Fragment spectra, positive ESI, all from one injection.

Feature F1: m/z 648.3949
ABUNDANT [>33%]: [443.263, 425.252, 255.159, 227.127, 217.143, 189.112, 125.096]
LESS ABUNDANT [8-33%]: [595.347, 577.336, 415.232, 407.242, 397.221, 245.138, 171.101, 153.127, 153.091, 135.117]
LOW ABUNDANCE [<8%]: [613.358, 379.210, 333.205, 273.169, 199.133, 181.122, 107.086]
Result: By mass alone: 171.101 C9H15O3+, 153.127 C10H17O+, 135.117 C10H15+, 125.096 C8H13O+, 107.086 C8H11+. No formula scored well. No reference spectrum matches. Retention time: 5.1 min.

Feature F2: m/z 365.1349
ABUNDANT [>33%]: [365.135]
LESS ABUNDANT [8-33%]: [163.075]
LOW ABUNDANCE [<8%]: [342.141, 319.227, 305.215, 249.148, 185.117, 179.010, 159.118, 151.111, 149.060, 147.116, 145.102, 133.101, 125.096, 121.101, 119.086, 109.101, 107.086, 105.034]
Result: By mass alone: 147.116 C11H15+, 133.101 C10H13+, 121.101 C9H13+, 119.086 C9H11+, 109.101 C8H13+, 107.086 C8H11+. No formula scored well. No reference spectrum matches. Retention time: 5.1 min.

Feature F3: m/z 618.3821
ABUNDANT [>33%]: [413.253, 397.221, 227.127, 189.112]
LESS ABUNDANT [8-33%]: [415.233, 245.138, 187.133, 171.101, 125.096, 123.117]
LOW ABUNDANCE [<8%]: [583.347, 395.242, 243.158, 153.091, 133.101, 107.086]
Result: By mass alone: 171.101 C9H15O3+, 133.101 C10H13+, 125.096 C8H13O+, 123.117 C9H15+, 107.086 C8H11+. No formula scored well. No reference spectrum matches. Retention time: 5.2 min.

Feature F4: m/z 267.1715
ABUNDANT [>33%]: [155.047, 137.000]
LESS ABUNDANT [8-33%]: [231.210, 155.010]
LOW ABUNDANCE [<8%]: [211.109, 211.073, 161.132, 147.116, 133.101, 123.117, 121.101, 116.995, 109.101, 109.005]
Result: By mass alone: 161.132 C12H17+, 147.116 C11H15+, 133.101 C10H13+, 121.101 C9H13+, 109.101 C8H13+. No formula scored well. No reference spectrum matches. Retention time: 5.2 min.

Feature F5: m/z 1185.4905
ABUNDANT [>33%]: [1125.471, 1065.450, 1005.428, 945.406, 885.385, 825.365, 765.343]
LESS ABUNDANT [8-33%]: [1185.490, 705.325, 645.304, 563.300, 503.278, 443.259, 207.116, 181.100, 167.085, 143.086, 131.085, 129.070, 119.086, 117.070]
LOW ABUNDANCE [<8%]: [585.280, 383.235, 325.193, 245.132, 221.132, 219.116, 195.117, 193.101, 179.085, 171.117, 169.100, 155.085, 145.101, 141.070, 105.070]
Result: By mass alone: 171.117 C13H15+, 169.100 C13H13+, 155.085 C12H11+, 145.101 C11H13+, 143.086 C11H11+, 141.070 C11H9+, 131.085 C10H11+, 129.070 C10H9+, 119.086 C9H11+, 117.070 C9H9+, 105.070 C8H9+. No formula scored well. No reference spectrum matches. Retention time: 5.1 min.

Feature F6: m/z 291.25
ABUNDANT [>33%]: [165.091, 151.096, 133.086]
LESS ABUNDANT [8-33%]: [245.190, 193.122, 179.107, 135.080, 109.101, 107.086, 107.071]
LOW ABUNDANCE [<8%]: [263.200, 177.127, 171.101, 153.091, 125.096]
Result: No formula scored well. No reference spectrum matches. Retention time: 5.3 min.

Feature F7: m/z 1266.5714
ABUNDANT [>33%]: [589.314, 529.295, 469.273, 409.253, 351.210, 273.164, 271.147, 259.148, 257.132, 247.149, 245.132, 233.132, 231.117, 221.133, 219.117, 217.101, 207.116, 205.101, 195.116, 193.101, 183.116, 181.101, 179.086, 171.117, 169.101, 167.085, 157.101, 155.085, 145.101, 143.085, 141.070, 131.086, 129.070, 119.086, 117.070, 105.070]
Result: By mass alone: 171.117 C13H15+, 169.101 C13H13+, 157.101 C12H13+, 155.085 C12H11+, 145.101 C11H13+, 143.085 C11H11+, 141.070 C11H9+, 131.086 C10H11+, 129.070 C10H9+, 119.086 C9H11+, 117.070 C9H9+, 105.070 C8H9+. No formula scored well. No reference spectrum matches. Retention time: 5.3 min.

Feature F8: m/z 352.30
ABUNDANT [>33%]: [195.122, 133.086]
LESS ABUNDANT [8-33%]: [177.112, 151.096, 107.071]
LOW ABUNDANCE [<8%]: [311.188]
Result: By mass alone: 133.086 C6H13O3+, 107.071 C4H11O3+. No formula scored well. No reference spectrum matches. Retention time: 5.3 min.

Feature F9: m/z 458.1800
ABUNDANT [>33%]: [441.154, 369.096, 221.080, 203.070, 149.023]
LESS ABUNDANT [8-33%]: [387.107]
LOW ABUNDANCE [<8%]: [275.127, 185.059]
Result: No formula scored well. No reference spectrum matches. Retention time: 5.2 min.

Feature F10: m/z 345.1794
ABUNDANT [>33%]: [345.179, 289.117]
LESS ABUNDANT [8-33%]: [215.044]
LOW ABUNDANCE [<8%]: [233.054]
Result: No formula scored well. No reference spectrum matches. Retention time: 5.2 min.

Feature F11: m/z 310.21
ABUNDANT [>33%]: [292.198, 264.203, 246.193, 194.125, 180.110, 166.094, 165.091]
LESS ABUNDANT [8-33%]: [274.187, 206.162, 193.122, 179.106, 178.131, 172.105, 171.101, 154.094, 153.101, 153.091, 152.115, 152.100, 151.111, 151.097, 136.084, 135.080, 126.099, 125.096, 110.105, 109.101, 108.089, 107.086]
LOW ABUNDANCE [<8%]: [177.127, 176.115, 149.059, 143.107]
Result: By mass alone: 171.101 C9H15O3+, 143.107 C8H15O2+, 125.096 C8H13O+, 109.101 C8H13+, 107.086 C8H11+. No formula scored well. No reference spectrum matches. Retention time: 5.3 min.

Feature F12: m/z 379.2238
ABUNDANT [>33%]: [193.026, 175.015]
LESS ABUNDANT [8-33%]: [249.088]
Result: No formula scored well. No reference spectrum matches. Retention time: 5.2 min.

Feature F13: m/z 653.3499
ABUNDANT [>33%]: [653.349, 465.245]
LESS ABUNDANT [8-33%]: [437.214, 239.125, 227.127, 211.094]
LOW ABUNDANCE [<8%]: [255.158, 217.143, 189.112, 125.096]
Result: By mass alone: 125.096 C8H13O+. No formula scored well. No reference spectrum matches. Retention time: 5.2 min.

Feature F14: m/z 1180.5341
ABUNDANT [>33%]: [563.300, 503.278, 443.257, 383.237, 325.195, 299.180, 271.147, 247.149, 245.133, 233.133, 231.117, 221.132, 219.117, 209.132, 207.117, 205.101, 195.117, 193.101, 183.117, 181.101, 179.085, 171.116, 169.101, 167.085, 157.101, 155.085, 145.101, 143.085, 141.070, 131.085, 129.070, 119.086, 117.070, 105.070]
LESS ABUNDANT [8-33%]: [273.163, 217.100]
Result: By mass alone: 171.116 C13H15+, 169.101 C13H13+, 157.101 C12H13+, 155.085 C12H11+, 145.101 C11H13+, 143.085 C11H11+, 141.070 C11H9+, 131.085 C10H11+, 129.070 C10H9+, 119.086 C9H11+, 117.070 C9H9+, 105.070 C8H9+. No formula scored well. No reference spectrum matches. Retention time: 5.2 min.

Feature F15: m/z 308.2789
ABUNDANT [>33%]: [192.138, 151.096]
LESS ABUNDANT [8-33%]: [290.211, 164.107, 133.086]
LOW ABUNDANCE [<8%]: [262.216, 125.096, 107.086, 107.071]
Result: By mass alone: 107.071 C4H11O3+. No formula scored well. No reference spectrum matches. Retention time: 5.2 min.

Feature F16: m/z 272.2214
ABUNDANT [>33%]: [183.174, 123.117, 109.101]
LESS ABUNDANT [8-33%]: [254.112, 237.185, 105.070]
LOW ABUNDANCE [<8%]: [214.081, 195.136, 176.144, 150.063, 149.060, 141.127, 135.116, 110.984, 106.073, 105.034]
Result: By mass alone: 123.117 C9H15+, 109.101 C8H13+. No formula scored well. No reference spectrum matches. Retention time: 5.2 min.

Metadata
Organisms in the study include: Homo sapiens, Felis catus
Acquired on: qExactive
This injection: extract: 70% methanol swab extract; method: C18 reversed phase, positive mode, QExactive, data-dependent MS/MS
Title: Fermentation Festival Samples GNPS
Tags: Fermentation
